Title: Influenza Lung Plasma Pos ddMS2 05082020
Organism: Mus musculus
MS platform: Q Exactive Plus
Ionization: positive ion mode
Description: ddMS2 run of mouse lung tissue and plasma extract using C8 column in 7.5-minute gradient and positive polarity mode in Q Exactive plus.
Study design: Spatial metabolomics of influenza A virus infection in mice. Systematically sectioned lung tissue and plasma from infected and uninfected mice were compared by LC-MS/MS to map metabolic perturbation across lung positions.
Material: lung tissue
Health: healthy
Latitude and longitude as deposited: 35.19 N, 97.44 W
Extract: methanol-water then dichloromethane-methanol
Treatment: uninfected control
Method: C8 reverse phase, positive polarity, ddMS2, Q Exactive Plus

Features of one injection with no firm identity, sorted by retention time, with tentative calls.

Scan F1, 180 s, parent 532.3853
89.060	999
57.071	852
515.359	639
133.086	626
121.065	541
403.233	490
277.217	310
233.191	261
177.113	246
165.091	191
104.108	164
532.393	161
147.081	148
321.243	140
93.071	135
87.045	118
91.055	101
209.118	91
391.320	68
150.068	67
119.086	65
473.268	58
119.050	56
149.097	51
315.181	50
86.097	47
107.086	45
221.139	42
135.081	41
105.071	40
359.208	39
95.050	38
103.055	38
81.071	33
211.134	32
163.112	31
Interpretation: [M+NH4]+ of C28H50O8, probably CC(C)(C)CC(C)(C)c1ccc(OCCOCCOCCOCCOCCOCCOCCO)cc1. Likely class: Benzene and substituted derivatives.
Chance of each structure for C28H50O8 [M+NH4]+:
CC(C)(C)CC(C)(C)c1ccc(OCCOCCOCCOCCOCCOCCOCCO)cc1: 0.76
none of these: 0.24

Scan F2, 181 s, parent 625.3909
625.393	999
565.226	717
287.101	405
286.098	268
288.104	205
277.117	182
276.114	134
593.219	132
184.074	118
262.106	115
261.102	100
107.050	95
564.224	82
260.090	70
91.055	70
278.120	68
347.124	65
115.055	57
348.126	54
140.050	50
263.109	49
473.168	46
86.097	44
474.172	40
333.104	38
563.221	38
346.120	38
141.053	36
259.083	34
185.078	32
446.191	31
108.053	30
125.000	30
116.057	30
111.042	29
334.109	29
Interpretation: The ion is C32H58NaO10+. Another ion of the same compound would help confirm this.

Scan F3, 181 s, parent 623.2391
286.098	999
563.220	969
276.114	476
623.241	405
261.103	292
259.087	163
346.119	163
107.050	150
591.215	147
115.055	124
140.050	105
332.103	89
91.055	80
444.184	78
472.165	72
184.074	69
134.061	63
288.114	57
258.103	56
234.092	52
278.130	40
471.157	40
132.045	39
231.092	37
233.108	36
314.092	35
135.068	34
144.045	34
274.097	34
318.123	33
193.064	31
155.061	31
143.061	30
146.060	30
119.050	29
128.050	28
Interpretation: Mass differences fit CH4O to 591.215, C2H4O2 to 563.220. Fragments with one fitting formula: 115.055 C9H7+, 107.050 C7H7O+, 91.055 C7H7+. Formula: undetermined. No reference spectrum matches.

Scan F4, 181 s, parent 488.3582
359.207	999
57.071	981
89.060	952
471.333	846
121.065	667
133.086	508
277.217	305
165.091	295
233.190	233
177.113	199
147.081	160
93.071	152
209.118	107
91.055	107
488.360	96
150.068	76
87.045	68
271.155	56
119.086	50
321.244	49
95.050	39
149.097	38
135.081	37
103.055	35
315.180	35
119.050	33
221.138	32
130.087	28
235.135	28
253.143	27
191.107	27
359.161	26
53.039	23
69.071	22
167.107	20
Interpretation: [M+NH4]+ of C26H46O7, probably CC(C)(C)CC(C)(C)c1ccc(OCCOCCOCCOCCOCCOCCO)cc1. Likely class: Benzene and substituted derivatives.
Chance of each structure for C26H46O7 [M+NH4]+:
CC(C)(C)CC(C)(C)c1ccc(OCCOCCOCCOCCOCCOCCO)cc1: 0.78
none of these: 0.22

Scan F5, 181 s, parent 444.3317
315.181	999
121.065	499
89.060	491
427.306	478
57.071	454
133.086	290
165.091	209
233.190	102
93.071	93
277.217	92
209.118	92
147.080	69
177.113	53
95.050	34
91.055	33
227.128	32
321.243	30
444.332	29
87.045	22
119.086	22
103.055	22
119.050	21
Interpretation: [M+NH4]+ of C24H42O6, probably CC(C)(C)CC(C)(C)c1ccc(OCCOCCOCCOCCOCCO)cc1. Likely class: Benzene and substituted derivatives.
Chance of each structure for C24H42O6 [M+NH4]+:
CC(C)(C)CC(C)(C)c1ccc(OCCOCCOCCOCCOCCO)cc1: 0.77
none of these: 0.23

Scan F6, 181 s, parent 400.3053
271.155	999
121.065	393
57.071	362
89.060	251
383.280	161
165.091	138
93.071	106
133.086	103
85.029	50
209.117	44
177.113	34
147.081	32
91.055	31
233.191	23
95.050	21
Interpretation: Mass differences fit NH3 to 383.280. [M+NH4]+ of C22H38O5, probably Triton X-45(n=4), CC(C)(C)CC(C)(C)c1ccc(OCCOCCOCCOCCO)cc1. Likely class: Benzene and substituted derivatives.
Chance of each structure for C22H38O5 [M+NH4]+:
Triton X-45(n=4), CC(C)(C)CC(C)(C)c1ccc(OCCOCCOCCOCCO)cc1: 0.80
none of these: 0.20

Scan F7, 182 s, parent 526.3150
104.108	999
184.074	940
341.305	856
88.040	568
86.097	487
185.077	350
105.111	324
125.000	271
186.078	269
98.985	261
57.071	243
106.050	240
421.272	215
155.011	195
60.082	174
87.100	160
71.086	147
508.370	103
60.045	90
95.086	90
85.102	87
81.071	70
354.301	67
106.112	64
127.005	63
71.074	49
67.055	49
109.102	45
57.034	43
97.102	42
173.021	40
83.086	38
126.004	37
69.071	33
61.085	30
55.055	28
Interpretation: A weak lead: LPS 18:0, C24H48NO9P, [M+H]+.

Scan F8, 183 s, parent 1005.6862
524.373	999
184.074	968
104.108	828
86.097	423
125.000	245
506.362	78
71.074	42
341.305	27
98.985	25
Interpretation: Fragments with one fitting formula: 104.108 C5H14NO+, 86.097 C5H12N+. Commonly read as 104.108 (choline), though other structures fit. Formula: undetermined. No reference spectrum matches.
